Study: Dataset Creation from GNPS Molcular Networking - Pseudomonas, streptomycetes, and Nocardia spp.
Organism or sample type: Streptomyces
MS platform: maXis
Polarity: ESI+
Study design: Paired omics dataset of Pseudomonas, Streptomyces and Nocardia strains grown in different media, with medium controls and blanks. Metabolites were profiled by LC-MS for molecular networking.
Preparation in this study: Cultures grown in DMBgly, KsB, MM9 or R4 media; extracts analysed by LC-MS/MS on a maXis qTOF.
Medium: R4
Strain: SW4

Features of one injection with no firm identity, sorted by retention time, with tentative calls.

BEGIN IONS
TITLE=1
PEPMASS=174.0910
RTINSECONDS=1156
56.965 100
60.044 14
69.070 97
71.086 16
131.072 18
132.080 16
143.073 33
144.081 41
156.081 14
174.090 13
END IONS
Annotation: Ion C11H12NO+, likely [M+H]+ of C11H11NO; structure open.
Annotated peaks: 60.044 = C2H6NO+ | 69.070 = C5H9+ | 132.080 = C9H10N+ loss of C2H2O | 143.073 = C10H9N+• | 144.081 = C10H10N+ loss of CH2O | 156.081 = C11H10N+ loss of H2O | 174.090 = C11H12NO+ precursor

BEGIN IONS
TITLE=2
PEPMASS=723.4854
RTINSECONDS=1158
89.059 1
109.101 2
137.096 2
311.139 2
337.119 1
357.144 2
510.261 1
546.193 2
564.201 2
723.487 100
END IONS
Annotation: Best ion formula, uncertain: C35H72NaO13+. Another ion of the same compound would help confirm this.

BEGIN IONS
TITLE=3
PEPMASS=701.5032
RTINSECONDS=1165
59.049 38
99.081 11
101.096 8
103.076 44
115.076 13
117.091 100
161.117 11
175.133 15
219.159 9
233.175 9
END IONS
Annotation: Ion C35H73O13+, likely [M+H]+ of C35H72O13; structure open.
Annotated peaks: 59.049 = C3H7O+ | 99.081 = C6H11O+ | 101.096 = C6H13O+ | 103.076 = C5H11O2+ | 115.076 = C6H11O2+ | 117.091 = C6H13O2+ | 161.117 = C8H17O3+ | 175.133 = C9H19O3+ | 219.159 = C11H23O4+ | 233.175 = C12H25O4+
Structure candidates for C35H72O13 [M+H]+, most likely first: 0.13 CC(O)COC(C)COC(C)COC(C)COC(C)COC(C)COC(C)COC(C)COC(C)COC(C)COC(C)COCCO (in silico) | 0.08 CC(CO)OCC(C)OCC(C)OCC(C)OCC(C)OCC(C)OCC(C)OCC(C)OCC(C)OCC(C)OCC(C)OCCO (in silico) | 0.79 none of these

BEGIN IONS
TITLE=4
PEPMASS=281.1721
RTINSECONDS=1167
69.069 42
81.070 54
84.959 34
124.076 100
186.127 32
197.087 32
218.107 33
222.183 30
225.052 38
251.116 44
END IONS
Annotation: Best ion formula, uncertain: C14H26NaO4+. The call may need more than this one scan. Much of the strong signal is not assigned to this ion.

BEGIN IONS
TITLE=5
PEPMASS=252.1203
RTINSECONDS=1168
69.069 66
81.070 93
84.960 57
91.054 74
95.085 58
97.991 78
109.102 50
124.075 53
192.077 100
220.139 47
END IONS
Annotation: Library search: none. Formula: undetermined. Small ions: 109.102 C8H13+, 95.085 C7H11+, 81.070 C6H9+.

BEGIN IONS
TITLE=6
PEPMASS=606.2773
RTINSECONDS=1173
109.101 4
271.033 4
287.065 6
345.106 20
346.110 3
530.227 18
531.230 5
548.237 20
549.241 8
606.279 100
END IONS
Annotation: Ion C31H41N3NaO8+, likely [M+Na]+ of C31H41N3O8; structure open.
Annotated peaks: 109.101 = C8H13+ | 271.033 = C11H8N2NaO5+ | 287.065 = C12H12N2NaO5+ | 345.106 = C15H18N2NaO6+ | 530.227 = C28H33N3NaO6+ loss of C3H8O2 | 548.237 = C28H35N3NaO7+ loss of C3H6O | 606.279 = C31H41N3NaO8+ precursor

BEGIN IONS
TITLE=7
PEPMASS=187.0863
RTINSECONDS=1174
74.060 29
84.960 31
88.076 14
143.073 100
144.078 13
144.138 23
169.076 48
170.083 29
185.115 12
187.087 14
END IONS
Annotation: Ion C11H11N2O+, likely [M+H]+ of C11H10N2O; structure open.
Annotated peaks: 143.073 = C10H9N+• | 169.076 = C11H9N2+ loss of H2O | 170.083 = C11H10N2+• | 187.087 = C11H11N2O+ precursor

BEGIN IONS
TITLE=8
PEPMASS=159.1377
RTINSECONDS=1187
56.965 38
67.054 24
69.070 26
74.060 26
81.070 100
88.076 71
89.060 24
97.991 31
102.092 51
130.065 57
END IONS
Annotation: Ion C9H19O2+, likely [M+H]+ of C9H18O2; structure open.

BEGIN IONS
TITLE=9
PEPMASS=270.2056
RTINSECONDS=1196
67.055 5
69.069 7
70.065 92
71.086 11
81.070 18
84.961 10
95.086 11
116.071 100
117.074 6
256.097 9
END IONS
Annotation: Ion C15H28NO3+, likely [M+H]+ of C15H27NO3; structure open. Class: Carboxylic acids and derivatives.
Annotated peaks: 67.055 = C5H7+ | 69.069 = C5H9+ | 70.065 = C4H8N+ | 71.086 = C5H11+ | 81.070 = C6H9+ | 95.086 = C7H11+ | 116.071 = C5H10NO2+
Structure candidates for C15H27NO3 [M+H]+, most likely first: 0.30 1-decanoylpyrrolidine-2-carboxylic acid, CCCCCCCCCC(=O)N1CCCC1C(=O)O | 0.70 none of these

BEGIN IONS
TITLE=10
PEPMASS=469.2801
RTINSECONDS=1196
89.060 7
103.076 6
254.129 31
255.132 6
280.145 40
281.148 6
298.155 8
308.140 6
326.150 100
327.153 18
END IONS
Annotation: Best ion formula, uncertain: C26H37N4O4+.
Annotated peaks: 103.076 = C5H11O2+ | 254.129 = C15H16N3O+ | 280.145 = C17H18N3O+ | 298.155 = C17H20N3O2+ | 308.140 = C18H18N3O2+ | 326.150 = C18H20N3O3+

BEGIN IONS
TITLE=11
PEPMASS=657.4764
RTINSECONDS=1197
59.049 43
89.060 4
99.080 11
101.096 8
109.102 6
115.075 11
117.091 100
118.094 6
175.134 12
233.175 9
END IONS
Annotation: [M+H]+ of C33H68O12, probably PPG (11), CC(O)COC(C)COC(C)COC(C)COC(C)COC(C)COC(C)COC(C)COC(C)COC(C)COC(C)CO. Class: Organooxygen compounds.
Annotated peaks: 59.049 = C3H7O+ | 89.060 = C4H9O2+ from *COC(C)CO | 99.080 = C6H11O+ | 101.096 = C6H13O+ | 109.102 = C8H13+ | 115.075 = C6H11O2+ | 117.091 = C6H13O2+ | 175.134 = C9H19O3+ | 233.175 = C12H25O4+
Structure candidates for C33H68O12 [M+H]+, most likely first: 0.87 PPG (11), CC(O)COC(C)COC(C)COC(C)COC(C)COC(C)COC(C)COC(C)COC(C)COC(C)COC(C)CO | 0.13 none of these

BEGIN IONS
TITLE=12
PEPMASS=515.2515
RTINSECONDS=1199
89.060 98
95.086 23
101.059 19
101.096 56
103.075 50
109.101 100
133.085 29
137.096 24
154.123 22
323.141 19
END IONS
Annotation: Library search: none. Formula: undetermined. Small ions: 154.123 C9H16NO+, 109.101 C8H13+, 103.075 C5H11O2+, 101.096 C6H13O+, 101.059 C5H9O2+, 95.086 C7H11+, 89.060 C4H9O2+. Often a marker: 89.060 (polyethylene glycol unit); isomers are possible.

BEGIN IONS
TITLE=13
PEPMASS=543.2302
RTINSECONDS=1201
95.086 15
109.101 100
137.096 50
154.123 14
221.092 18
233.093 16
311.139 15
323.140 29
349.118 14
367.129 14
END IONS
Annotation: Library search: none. Formula: undetermined. Small ions: 154.123 C9H16NO+, 137.096 C9H13O+, 109.101 C8H13+, 95.086 C7H11+.

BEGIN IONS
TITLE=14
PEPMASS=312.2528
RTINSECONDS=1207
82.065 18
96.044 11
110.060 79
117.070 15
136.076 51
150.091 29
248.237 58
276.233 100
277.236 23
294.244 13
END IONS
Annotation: Ion C18H34NO3+, likely [M+H]+ of C18H33NO3; structure open.
Annotated peaks: 82.065 = C5H8N+ | 96.044 = C5H6NO+ | 110.060 = C6H8NO+ | 117.070 = C9H9+ | 136.076 = C8H10NO+ | 150.091 = C9H12NO+ | 248.237 = C17H30N+ loss of CH2O2 + H2O | 276.233 = C18H30NO+ loss of 2 H2O | 294.244 = C18H32NO2+ loss of H2O

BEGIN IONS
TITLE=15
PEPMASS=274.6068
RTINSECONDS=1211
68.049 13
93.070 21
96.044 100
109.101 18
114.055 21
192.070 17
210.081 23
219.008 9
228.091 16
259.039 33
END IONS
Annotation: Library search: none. Formula: undetermined. Small ions: 68.049 C4H6N+.
